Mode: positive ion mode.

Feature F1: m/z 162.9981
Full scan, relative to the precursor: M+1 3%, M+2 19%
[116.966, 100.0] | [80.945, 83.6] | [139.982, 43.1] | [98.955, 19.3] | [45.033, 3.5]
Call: Reads as inorganic or metal-containing ion. Estimated probability 0.80. tR 5.8 min. Energy setting: 35.

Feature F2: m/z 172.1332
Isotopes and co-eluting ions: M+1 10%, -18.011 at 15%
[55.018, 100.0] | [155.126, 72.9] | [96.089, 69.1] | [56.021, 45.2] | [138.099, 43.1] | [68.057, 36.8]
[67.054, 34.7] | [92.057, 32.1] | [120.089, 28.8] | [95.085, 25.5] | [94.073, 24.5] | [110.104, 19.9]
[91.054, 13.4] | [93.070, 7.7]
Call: The ion is C9H18NO2+. Much of the strong signal is not assigned to this ion. tR 5.9 min. Energy setting: 35.

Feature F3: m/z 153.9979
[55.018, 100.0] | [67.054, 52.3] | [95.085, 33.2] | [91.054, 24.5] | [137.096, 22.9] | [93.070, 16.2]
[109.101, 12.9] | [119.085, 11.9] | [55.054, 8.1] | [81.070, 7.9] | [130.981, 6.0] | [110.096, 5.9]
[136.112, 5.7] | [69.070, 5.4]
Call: Reads as inorganic or metal-containing ion. A better scan would help confirm this. Estimated probability 0.78. The spectrum may be mixed. tR 5.9 min. Energy setting: 35.

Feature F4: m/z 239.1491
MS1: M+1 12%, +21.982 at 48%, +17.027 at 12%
[45.033, 100.0] [C2H5O+ (loss of C8H18O5)] | [89.059, 40.9] [C4H9O2+ (loss of C6H14O4)] | [133.085, 8.2] [C6H13O3+ (loss of C4H10O3)]
Call: [M+H]+ of C10H22O6; probably pentaethylene glycol, OCCOCCOCCOCCOCCO or a near isomer. Class: Organooxygen compounds. Estimated probability 0.80. tR 5.9 min. Energy setting: 35.
Structure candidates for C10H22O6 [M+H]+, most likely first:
  33% pentaethylene glycol, OCCOCCOCCOCCOCCO
  67% none of these

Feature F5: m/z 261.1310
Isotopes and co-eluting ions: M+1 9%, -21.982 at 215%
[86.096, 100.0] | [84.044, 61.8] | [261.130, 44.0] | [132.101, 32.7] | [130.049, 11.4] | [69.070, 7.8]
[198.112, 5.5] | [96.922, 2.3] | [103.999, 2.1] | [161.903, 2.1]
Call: Small ions: 132.101 C6H14NO2+, 86.096 C5H12N+, 84.044 C4H6NO+, 69.070 C5H9+. tR 5.9 min. Energy setting: 35.

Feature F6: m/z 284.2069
[74.060, 100.0] | [116.107, 77.4] | [46.065, 75.8] | [72.080, 60.1] | [56.049, 59.6] | [98.096, 49.6]
[133.064, 28.9] [C9H9O+ (loss of C3H21NO5)] | [105.070, 22.4] [C8H9+ (loss of C4H21NO6)] | [89.059, 16.4] [C4H9O2+ (loss of C8H21NO4)] | [91.054, 15.8] [C7H7+ (loss of C5H23NO6)] | [119.049, 15.7] [C8H7O+ (loss of C4H23NO5)] | [70.065, 15.4]
[133.086, 12.3] [C6H13O3+ (loss of C6H17NO3)] | [58.065, 9.2]
Call: Ion formula probably C12H30NO6+. The call may need more than this one scan. Estimated probability 0.58. The spectrum may be mixed. tR 5.9 min. Energy setting: 35.

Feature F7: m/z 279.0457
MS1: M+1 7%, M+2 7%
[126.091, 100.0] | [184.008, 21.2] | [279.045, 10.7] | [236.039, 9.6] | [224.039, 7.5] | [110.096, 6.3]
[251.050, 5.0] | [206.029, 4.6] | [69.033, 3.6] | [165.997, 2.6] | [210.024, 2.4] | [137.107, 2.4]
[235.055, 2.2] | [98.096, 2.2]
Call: Not annotated. tR 6.0 min. Energy setting: 35.

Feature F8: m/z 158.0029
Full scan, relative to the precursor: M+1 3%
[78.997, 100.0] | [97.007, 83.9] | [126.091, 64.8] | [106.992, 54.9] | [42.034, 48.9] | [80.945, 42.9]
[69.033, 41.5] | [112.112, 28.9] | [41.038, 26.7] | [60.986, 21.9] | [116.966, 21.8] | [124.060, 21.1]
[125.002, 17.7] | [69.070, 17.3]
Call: Small ions: 42.034 C2H4N+. tR 6.0 min. Energy setting: 35.

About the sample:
Organism or sample type: Homo sapiens
Mass spectrometer: Thermo Orbitrap Fusion Lumos Tribrid
Study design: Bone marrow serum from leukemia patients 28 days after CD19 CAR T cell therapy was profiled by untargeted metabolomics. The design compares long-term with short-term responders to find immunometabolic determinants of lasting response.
Treatment: CD19 CAR T cell therapy
Material: bone marrow serum
Time: day 28 after CAR T infusion
Method: reversed-phase positive
Clinical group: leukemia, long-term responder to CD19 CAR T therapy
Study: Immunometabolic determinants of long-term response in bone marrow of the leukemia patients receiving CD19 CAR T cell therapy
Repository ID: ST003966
